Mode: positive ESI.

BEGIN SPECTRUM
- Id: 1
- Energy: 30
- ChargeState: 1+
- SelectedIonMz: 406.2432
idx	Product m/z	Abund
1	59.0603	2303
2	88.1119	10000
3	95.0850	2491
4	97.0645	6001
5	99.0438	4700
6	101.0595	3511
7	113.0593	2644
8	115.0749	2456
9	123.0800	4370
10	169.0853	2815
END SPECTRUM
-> Tentative composition C19H36NO8+. (p = 0.76). RT = 28.8 min.
Fragment ions: 95.0850 C7H11+ | 97.0645 C6H9O+ | 99.0438 C5H7O2+ | 101.0595 C5H9O2+ | 113.0593 C6H9O2+ | 115.0749 C6H11O2+ | 123.0800 C8H11O+ | 169.0853 C9H13O3+

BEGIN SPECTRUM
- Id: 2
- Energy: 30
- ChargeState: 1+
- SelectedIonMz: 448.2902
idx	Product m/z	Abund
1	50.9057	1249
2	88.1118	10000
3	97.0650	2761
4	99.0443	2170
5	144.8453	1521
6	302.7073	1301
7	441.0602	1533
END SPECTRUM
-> Tentative composition C22H42NO8+. (p = 0.51). RT = 28.8 min.
Fragment ions: 88.1118 C5H14N+ | 97.0650 C6H9O+ | 99.0443 C5H7O2+

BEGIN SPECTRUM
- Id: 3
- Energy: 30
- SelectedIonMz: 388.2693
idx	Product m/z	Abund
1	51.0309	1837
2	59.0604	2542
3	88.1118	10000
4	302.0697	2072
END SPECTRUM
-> Tentative composition C20H38NO6+. This scan alone may not settle the call. (p = 0.88) The spectrum may be mixed. RT = 28.8 min.
Fragment ions: 88.1118 C5H14N+

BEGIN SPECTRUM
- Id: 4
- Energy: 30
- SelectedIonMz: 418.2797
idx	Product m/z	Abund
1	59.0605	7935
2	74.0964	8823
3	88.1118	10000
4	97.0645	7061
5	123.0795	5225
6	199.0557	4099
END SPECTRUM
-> Composition C21H40NO7+; not identified further. This scan alone may not settle the call. (p = 0.91) The spectrum may be mixed. RT = 28.8 min.
Fragment ions: 74.0964 C4H12N+ | 88.1118 C5H14N+ | 97.0645 C6H9O+ | 123.0795 C8H11O+

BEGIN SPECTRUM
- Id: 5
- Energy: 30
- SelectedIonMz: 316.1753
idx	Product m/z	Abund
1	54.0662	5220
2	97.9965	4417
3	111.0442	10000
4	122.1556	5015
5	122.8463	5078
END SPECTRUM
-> Composition C15H26NO6+; not identified further. This scan alone may not settle the call. Some main peaks are unassigned, so the spectrum may be mixed. The spectrum may be mixed. RT = 28.8 min

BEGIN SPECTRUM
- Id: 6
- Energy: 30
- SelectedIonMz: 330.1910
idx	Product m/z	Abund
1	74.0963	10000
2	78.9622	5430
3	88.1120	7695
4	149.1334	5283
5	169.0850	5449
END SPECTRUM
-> Tentative composition C16H28NO6+. (p = 0.64) The spectrum may be mixed. RT = 28.8 min.
Fragment ions: 74.0963 C4H12N+ | 88.1120 C5H14N+ | 169.0850 C9H13O3+

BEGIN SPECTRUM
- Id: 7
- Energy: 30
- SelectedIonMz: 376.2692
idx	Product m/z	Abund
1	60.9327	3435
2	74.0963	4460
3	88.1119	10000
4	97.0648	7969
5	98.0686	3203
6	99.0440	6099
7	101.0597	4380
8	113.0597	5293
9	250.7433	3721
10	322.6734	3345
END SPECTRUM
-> Tentative composition C19H38NO6+. (p = 0.75) The spectrum may be mixed. RT = 28.9 min.
Fragment ions: 74.0963 C4H12N+ | 88.1119 C5H14N+ | 97.0648 C6H9O+ | 99.0440 C5H7O2+ | 101.0597 C5H9O2+ | 113.0597 C6H9O2+

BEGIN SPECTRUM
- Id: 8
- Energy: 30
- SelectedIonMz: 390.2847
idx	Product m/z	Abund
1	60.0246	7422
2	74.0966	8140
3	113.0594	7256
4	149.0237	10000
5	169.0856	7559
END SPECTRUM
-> Tentative composition C20H40NO6+. This scan alone may not settle the call. (p = 0.82) The spectrum may be mixed. RT = 28.9 min.
Fragment ions: 74.0966 C4H12N+ | 113.0594 C6H9O2+ | 149.0237 C8H5O3+ | 169.0856 C9H13O3+

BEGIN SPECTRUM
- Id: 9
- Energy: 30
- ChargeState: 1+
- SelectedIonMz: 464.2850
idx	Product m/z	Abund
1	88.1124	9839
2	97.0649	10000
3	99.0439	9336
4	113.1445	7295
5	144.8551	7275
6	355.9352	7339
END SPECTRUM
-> Tentative composition C22H42NO9+. This scan alone may not settle the call. (p = 0.74). RT = 28.9 min.
Fragment ions: 97.0649 C6H9O+ | 99.0439 C5H7O2+

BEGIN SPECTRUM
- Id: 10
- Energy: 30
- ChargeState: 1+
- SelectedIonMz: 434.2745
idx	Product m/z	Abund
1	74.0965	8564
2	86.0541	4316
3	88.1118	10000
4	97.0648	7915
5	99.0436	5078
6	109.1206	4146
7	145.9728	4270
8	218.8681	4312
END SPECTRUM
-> Tentative composition C21H40NO8+. This scan alone may not settle the call. (p = 0.83) The spectrum may be mixed. RT = 28.9 min.
Fragment ions: 74.0965 C4H12N+ | 88.1118 C5H14N+ | 97.0648 C6H9O+ | 99.0436 C5H7O2+

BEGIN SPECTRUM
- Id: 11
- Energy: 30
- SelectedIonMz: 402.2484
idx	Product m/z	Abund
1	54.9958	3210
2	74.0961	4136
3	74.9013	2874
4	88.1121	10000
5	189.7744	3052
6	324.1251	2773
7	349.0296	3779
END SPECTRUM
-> Tentative composition C20H36NO7+. This scan alone may not settle the call. Some main peaks are unassigned, so the spectrum may be mixed. The spectrum may be mixed. RT = 28.9 min

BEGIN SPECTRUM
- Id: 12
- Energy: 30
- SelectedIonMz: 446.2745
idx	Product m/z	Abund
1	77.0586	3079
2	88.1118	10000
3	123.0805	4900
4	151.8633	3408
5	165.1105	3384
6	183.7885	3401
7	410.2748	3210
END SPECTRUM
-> Tentative composition C22H40NO8+. This scan alone may not settle the call. (p = 0.89) The spectrum may be mixed. RT = 28.9 min.
Fragment ions: 77.0586 C3H9O2+ | 88.1118 C5H14N+ | 123.0805 C8H11O+

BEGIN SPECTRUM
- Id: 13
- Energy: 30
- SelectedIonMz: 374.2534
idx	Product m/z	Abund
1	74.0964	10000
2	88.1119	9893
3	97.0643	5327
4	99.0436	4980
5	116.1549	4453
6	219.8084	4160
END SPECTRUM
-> Tentative composition C19H36NO6+. (p = 0.62) The spectrum may be mixed. RT = 28.9 min.
Fragment ions: 74.0964 C4H12N+ | 88.1119 C5H14N+ | 97.0643 C6H9O+ | 99.0436 C5H7O2+

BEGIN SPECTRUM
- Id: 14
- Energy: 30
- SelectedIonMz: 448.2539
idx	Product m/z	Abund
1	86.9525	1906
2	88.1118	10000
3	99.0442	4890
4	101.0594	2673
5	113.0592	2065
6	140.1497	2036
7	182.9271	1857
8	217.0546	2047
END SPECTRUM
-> Tentative composition C21H38NO9+. (p = 0.57) The spectrum may be mixed. RT = 28.9 min.
Fragment ions: 88.1118 C5H14N+ | 99.0442 C5H7O2+ | 101.0594 C5H9O2+ | 113.0592 C6H9O2+ | 217.0546 C5H13O9+

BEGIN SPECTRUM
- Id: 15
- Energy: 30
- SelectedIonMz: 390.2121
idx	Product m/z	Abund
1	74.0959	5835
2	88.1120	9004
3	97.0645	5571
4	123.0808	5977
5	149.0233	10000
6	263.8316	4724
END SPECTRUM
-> Tentative composition C18H32NO8+. (p = 0.59) The spectrum may be mixed. RT = 28.9 min.
Fragment ions: 74.0959 C4H12N+ | 88.1120 C5H14N+ | 97.0645 C6H9O+ | 123.0808 C8H11O+ | 149.0233 C8H5O3+

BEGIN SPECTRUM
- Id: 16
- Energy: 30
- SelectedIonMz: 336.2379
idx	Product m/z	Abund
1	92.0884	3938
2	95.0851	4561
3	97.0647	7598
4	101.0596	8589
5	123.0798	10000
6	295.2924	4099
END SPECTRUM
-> Tentative composition C16H34NO6+. (p = 0.57) The spectrum may be mixed. RT = 28.9 min.
Fragment ions: 95.0851 C7H11+ | 97.0647 C6H9O+ | 101.0596 C5H9O2+ | 123.0798 C8H11O+

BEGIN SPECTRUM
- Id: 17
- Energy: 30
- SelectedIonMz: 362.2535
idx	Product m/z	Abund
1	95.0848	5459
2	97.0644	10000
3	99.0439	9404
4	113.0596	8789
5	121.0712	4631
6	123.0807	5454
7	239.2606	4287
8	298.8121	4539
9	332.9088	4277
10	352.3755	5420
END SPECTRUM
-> Tentative composition C18H36NO6+. (p = 0.78) The spectrum may be mixed. RT = 28.9 min.
Candidates for C18H32O6 [M+NH4]+, with the chance of each: 0.10 CC(CCC1CC1C(=O)OC(C)(C)C)OC1OC(C)C(O)CC1O | 0.05 CC1OC(OC(C)(C)CCC=CC(=O)OC(C)(C)C)C(O)CC1O | 0.85 none of these
Fragment ions: 95.0848 C7H11+ | 97.0644 C6H9O+ | 99.0439 C5H7O2+ | 113.0596 C6H9O2+ | 123.0807 C8H11O+

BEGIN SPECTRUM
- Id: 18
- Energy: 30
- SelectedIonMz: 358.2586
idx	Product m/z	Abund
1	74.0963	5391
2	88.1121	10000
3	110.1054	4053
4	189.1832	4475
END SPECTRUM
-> Tentative composition C19H36NO5+. (p = 0.61) The spectrum may be mixed. RT = 28.9 min.
Fragment ions: 74.0963 C4H12N+ | 88.1121 C5H14N+

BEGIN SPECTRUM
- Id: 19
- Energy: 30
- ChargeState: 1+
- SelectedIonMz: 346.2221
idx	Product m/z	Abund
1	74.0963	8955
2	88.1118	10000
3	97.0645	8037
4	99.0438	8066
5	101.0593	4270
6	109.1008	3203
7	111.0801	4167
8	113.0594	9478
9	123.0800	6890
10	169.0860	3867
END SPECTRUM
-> Tentative composition C17H32NO6+. This scan alone may not settle the call. (p = 0.88). RT = 28.9 min.
Fragment ions: 74.0963 C4H12N+ | 88.1118 C5H14N+ | 97.0645 C6H9O+ | 99.0438 C5H7O2+ | 101.0593 C5H9O2+ | 109.1008 C8H13+ | 111.0801 C7H11O+ | 113.0594 C6H9O2+ | 123.0800 C8H11O+ | 169.0860 C9H13O3+

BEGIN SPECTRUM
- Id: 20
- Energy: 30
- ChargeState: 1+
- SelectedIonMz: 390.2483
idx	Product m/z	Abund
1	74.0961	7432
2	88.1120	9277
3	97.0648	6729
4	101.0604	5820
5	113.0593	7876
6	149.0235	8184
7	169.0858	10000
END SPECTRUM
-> Tentative composition C19H36NO7+. (p = 0.67). RT = 28.9 min.
Fragment ions: 74.0961 C4H12N+ | 88.1120 C5H14N+ | 97.0648 C6H9O+ | 101.0604 C5H9O2+ | 113.0593 C6H9O2+ | 149.0235 C8H5O3+ | 169.0858 C9H13O3+

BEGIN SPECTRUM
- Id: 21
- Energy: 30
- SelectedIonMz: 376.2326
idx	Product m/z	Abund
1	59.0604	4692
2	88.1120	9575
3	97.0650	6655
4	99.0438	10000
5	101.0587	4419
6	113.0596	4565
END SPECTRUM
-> Tentative composition C18H34NO7+. This scan alone may not settle the call. (p = 0.88). RT = 28.9 min.
Fragment ions: 88.1120 C5H14N+ | 97.0650 C6H9O+ | 99.0438 C5H7O2+ | 101.0587 C5H9O2+ | 113.0596 C6H9O2+

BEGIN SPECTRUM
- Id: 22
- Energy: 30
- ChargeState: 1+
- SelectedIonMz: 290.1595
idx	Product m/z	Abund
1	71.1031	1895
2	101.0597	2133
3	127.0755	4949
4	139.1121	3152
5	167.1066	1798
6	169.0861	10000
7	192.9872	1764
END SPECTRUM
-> Ion C13H24NO6+, likely [M+NH4]+ of C13H20O6; structure open. (p = 0.89). RT = 28.9 min.
Fragment ions: 101.0597 C5H9O2+ | 127.0755 C7H11O2+ | 139.1121 C9H15O+ | 167.1066 C10H15O2+ | 169.0861 C9H13O3+

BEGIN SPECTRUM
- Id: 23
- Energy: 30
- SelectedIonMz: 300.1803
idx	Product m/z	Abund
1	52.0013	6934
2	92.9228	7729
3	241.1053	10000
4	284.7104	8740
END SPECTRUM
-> Composition C15H26NO5+; not identified further. This scan alone may not settle the call. Some main peaks are unassigned, so the spectrum may be mixed. RT = 28.9 min

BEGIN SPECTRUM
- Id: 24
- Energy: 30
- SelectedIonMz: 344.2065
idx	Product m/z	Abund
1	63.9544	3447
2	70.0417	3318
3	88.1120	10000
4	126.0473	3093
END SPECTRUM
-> Tentative composition C17H30NO6+. This scan alone may not settle the call. (p = 0.83). RT = 28.9 min.
Fragment ions: 88.1120 C5H14N+

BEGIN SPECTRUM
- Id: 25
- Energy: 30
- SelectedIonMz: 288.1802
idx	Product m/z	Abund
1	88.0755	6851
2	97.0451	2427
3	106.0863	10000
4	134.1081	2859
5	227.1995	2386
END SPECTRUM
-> Composition C14H26NO5+; not identified further. This scan alone may not settle the call. (p = 0.95). RT = 28.9 min.
Fragment ions: 88.0755 C4H10NO+ | 106.0863 C4H12NO2+ | 134.1081 C10H14+•

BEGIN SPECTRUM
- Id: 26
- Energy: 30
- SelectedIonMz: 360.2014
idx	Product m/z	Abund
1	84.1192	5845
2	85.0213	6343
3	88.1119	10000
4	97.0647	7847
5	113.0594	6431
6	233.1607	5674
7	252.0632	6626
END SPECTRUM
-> Tentative composition C17H30NO7+. This scan alone may not settle the call. The spectrum may be mixed. RT = 28.9 min

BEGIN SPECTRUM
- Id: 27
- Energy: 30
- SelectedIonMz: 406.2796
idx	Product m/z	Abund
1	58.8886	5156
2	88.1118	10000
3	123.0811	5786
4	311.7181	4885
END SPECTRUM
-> Tentative composition C20H40NO7+. This scan alone may not settle the call. (p = 0.87) The spectrum may be mixed. RT = 28.9 min.
Fragment ions: 88.1118 C5H14N+ | 123.0811 C8H11O+

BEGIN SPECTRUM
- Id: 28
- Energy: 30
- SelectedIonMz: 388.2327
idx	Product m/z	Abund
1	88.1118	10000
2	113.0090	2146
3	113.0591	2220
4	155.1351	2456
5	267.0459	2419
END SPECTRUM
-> Tentative composition C19H34NO7+. This scan alone may not settle the call. (p = 0.83) The spectrum may be mixed. RT = 28.9 min.
Fragment ions: 88.1118 C5H14N+ | 113.0591 C6H9O2+

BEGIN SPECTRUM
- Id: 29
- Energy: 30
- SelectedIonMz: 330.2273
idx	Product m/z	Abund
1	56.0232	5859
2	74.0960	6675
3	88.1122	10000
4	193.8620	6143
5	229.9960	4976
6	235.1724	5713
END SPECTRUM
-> Tentative composition C17H32NO5+. Some main peaks are unassigned, so the spectrum may be mixed. The spectrum may be mixed. RT = 28.9 min

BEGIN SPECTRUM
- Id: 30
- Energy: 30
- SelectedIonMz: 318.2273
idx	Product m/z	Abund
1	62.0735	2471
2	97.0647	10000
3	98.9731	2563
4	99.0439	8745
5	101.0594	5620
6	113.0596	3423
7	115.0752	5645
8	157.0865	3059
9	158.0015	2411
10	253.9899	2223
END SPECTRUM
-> Tentative composition C16H32NO5+. (p = 0.57) The spectrum may be mixed. RT = 28.9 min.
Fragment ions: 97.0647 C6H9O+ | 99.0439 C5H7O2+ | 101.0594 C5H9O2+ | 113.0596 C6H9O2+ | 115.0752 C6H11O2+ | 157.0865 C8H13O3+

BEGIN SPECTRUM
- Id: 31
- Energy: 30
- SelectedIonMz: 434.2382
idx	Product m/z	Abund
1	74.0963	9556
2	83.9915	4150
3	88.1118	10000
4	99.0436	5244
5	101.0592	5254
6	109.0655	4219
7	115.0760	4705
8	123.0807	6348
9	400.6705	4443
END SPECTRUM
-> Tentative composition C20H36NO9+. (p = 0.51) The spectrum may be mixed. RT = 28.9 min.
Fragment ions: 74.0963 C4H12N+ | 88.1118 C5H14N+ | 99.0436 C5H7O2+ | 101.0592 C5H9O2+ | 109.0655 C7H9O+ | 115.0760 C6H11O2+ | 123.0807 C8H11O+

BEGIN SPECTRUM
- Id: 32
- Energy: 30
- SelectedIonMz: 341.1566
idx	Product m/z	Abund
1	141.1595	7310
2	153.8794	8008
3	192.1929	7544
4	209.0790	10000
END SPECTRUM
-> Tentative composition C15H26NaO7+. Another ion of the same compound would help confirm this. Some main peaks are unassigned, so the spectrum may be mixed. The spectrum may be mixed. RT = 28.9 min

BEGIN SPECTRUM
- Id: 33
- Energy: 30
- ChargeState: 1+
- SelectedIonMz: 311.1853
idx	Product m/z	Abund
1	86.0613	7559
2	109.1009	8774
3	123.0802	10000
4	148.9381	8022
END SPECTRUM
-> Tentative composition C17H27O5+. Another ion of the same compound would help confirm this. (p = 0.75) The spectrum may be mixed. RT = 28.9 min.
Fragment ions: 109.1009 C8H13+ | 123.0802 C8H11O+

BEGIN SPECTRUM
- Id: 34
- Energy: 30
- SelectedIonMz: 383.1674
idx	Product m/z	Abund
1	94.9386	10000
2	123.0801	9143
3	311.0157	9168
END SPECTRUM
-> Tentative composition C17H28NaO8+. Another ion of the same compound would help confirm this. The spectrum may be mixed. RT = 28.9 min

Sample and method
Sample origin: Caenorhabditis elegans
MS platform: Thermo Orbitrap ID-X Tribrid
Sample metadata: time: day 1 adult; genotype: osm-8(dr170) ptr-23(dr180) double mutant; medium: NGM plates with OP50, 51 mM NaCl; method: positive mode lipidomics, C18; material: whole worms (day 1 adults); chromatography: Reversed phase; Thermo Accucore Vanquish C18+ UHPLC (100 x 2.1mm, 1.5um)
Title: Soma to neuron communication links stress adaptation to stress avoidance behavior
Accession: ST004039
